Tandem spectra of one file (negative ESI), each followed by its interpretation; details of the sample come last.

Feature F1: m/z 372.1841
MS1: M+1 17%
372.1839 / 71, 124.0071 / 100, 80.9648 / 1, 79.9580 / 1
Ion formula probably C18H30NO5S-. (p = 0.74). Eluted at 287 s. CE 30.
Peak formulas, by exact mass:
  372.1839 precursor
  124.0071 C2H6NO3S-

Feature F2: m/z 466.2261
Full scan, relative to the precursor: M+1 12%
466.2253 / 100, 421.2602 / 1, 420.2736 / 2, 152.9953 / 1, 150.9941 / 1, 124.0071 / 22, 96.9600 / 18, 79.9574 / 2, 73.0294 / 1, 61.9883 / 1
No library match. Tentative formulas, best first: C24H36NO6S- 0.22. Eluted at 286 s. CE 30.

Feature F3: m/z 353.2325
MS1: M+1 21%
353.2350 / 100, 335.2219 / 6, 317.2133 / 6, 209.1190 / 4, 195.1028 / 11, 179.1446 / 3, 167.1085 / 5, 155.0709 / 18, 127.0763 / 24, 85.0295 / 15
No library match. Tentative formulas, best first: C20H33O5- 0.96. Top candidate: [M-H]- of C20H34O5. If C20H33O5-: fragments: 335.2219 C20H31O4-, 195.1028 C11H15O3-, 179.1446 C12H19O-, 155.0709 C8H11O3-, 127.0763 C7H11O2-, 85.0295 C4H5O2-. Precursor loses H2O to 335.2219. Eluted at 286 s. CE 30.

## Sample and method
Species: Mus musculus
Acquired on: Thermo Orbitrap Exploris 120
Study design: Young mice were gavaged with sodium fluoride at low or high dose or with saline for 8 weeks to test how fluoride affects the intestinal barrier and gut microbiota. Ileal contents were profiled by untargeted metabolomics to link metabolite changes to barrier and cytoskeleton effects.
Extract: 80% methanol-water
Treatment: sodium fluoride (gavage)
Material: ileal contents
Dose: 12 mg/kg
Time: 8 weeks
Strain: C57BL/6J
Title: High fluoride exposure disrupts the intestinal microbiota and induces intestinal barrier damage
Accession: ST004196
